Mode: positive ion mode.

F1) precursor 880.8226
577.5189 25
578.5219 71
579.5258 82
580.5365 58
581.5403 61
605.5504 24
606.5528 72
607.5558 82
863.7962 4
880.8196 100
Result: The ion is C55H108NO6+. Class: Glycerolipids. What was isolated is the M+2 isotope of that ion. (p = 0.98). Retention time: 643 s.

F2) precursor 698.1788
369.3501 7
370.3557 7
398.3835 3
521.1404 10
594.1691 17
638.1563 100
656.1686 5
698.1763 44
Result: Candidate ion formulas, none certain: C26H36NO21+ 0.15. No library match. Retention time: 668 s.

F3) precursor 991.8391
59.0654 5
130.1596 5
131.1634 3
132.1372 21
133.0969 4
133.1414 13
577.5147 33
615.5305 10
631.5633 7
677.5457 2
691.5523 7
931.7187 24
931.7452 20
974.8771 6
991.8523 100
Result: Best ion formula, uncertain: C63H111N2O6+. This ion alone may not settle the call. Retention time: 628 s.

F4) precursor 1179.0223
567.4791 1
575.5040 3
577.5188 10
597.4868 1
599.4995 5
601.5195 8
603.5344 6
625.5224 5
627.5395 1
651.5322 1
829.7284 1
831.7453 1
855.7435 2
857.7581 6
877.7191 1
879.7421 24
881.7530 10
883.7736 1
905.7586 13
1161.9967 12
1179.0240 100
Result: Best ion formula, uncertain: C75H136NO8+. (p = 0.66). Retention time: 660 s.
Peak formulas, by exact mass: 829.7284 = C53H97O6+; 831.7453 = C53H99O6+; 855.7435 = C55H99O6+; 857.7581 = C55H101O6+; 879.7421 = C57H99O6+; 881.7530 = C56H99NO6+•; 883.7736 = C57H103O6+; 905.7586 = C59H101O6+; 1161.9967 = C75H133O8+ (NH3 lost); 1179.0240 = precursor

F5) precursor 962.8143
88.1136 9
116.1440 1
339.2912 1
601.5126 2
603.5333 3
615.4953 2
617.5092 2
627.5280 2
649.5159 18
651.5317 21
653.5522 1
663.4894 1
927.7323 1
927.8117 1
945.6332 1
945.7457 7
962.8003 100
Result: Best ion formula, uncertain: C60H109NNaO6+. This ion alone may not settle the call. (p = 0.70). Retention time: 589 s.
Peak formulas, by exact mass: 339.2912 = C21H39O3+; 615.4953 = C37H68NaO5+; 649.5159 = C41H70NaO4+; 651.5317 = C41H72NaO4+

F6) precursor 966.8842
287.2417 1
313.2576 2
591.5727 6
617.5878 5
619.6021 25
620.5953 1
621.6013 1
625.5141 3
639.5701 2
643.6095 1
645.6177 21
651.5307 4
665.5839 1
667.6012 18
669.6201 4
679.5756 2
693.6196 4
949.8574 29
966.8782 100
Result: No confident formula. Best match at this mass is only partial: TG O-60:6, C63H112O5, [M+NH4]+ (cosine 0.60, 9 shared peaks). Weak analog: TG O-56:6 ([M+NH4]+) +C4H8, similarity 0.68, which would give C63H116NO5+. Retention time: 666 s.

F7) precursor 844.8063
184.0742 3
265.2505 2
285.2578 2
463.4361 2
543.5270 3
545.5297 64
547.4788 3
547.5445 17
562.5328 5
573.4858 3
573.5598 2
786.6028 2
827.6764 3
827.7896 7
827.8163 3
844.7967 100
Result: No confident formula. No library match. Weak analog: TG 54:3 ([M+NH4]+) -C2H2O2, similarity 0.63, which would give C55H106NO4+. Retention time: 658 s.

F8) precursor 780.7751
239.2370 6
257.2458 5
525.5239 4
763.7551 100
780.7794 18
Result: Ion C50H102NO4+, likely [M+NH4]+ of C50H98O4; structure open. Class: Fatty Acyls. (p = 0.92). Retention time: 653 s.
Candidates for C50H98O4 [M+NH4]+, with the chance of each: 19% 18-hexadecanoyloxyoctadecyl hexadecanoate, CCCCCCCCCCCCCCCC(=O)OCCCCCCCCCCCCCCCCCCOC(=O)CCCCCCCCCCCCCCC; 5% CCCCCCCCCCCCCCCC(=O)OCCCCCCCCCCCCCCCCCCCCCCCCCCCCCCCCCC(=O)O (in silico); 3% CCCCCCCCCCCCCCCCOC(=O)CCCCCCCCCCC(CCCCCC)OC(=O)CCCCCCCCCCCCCCC (in silico); 73% other
Peak formulas, by exact mass: 239.2370 = C16H31O+; 525.5239 = C34H69O3+; 763.7551 = C50H99O4+ (NH3 lost); 780.7794 = precursor

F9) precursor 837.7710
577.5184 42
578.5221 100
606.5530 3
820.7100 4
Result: Best ion formula, uncertain: C52H102NO6+. What was isolated is the M+1 isotope of that ion. Retention time: 588 s.

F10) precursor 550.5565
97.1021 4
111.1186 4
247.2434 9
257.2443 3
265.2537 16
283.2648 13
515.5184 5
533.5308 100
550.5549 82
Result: Ion C36H72NO2+, likely [M+NH4]+ of C36H68O2; structure open. (p = 0.81). Retention time: 579 s.
Peak formulas, by exact mass: 247.2434 = C18H31+; 265.2537 = C18H33O+; 283.2648 = C18H35O2+; 515.5184 = C36H67O+ (H2O + NH3 lost); 533.5308 = C36H69O2+ (NH3 lost); 550.5549 = precursor

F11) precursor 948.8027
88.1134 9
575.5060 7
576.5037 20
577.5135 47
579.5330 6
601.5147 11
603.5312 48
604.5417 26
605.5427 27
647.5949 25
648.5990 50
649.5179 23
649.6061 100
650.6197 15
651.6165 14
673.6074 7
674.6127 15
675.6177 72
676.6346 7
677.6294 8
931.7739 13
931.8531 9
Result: The ion is C61H106NO6+. This scan alone may not settle the call. Retention time: 669 s.

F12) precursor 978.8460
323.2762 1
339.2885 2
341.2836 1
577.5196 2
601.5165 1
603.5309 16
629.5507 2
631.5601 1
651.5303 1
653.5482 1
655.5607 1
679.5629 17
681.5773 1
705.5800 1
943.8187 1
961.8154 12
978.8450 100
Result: The ion is C63H112NO6+. This scan alone may not settle the call. Retention time: 632 s.

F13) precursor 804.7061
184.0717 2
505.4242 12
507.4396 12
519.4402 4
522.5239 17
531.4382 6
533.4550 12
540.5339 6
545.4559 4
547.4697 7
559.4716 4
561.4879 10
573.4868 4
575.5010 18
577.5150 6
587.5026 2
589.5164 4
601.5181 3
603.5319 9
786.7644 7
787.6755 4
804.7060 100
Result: The ion is C50H94NO6+. Class: Glycerolipids. (p = 0.98). Retention time: 585 s.
Peak formulas, by exact mass: 505.4242 = C32H57O4+; 507.4396 = C32H59O4+; 519.4402 = C33H59O4+; 522.5239 = C34H68NO2+; 533.4550 = C34H61O4+; 540.5339 = C34H70NO3+; 545.4559 = C35H61O4+; 559.4716 = C36H63O4+; 561.4879 = C36H65O4+; 573.4868 = C37H65O4+; 587.5026 = C38H67O4+; 601.5181 = C39H69O4+; 804.7060 = precursor

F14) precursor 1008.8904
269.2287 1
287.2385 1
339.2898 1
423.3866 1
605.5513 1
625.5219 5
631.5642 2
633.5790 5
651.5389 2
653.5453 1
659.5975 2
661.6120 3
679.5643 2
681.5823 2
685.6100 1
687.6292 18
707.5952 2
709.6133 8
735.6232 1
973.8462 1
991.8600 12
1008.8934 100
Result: Best ion formula, uncertain: C65H118NO6+. Class: Glycerolipids. (p = 0.86). Retention time: 659 s.
Peak formulas, by exact mass: 287.2385 = C20H31O+; 339.2898 = C21H39O3+; 605.5513 = C39H73O4+; 625.5219 = C41H69O4+; 631.5642 = C41H75O4+; 651.5389 = C43H71O4+; 659.5975 = C43H79O4+; 661.6120 = C43H81O4+; 679.5643 = C45H75O4+; 681.5823 = C45H77O4+; 687.6292 = C45H83O4+; 707.5952 = C47H79O4+; 709.6133 = C47H81O4+; 1008.8934 = precursor

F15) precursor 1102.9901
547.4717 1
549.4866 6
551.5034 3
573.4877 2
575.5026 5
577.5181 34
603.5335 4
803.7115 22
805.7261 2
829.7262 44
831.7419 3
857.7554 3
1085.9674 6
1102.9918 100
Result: Best ion formula, uncertain: C69H132NO8+. (p = 0.67). Retention time: 665 s.
Peak formulas, by exact mass: 803.7115 = C51H95O6+; 829.7262 = C53H97O6+; 831.7419 = C53H99O6+; 1085.9674 = C69H129O8+ (NH3 lost); 1102.9918 = precursor

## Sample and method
Run type: pooled QC
Method: positive mode
Dataset: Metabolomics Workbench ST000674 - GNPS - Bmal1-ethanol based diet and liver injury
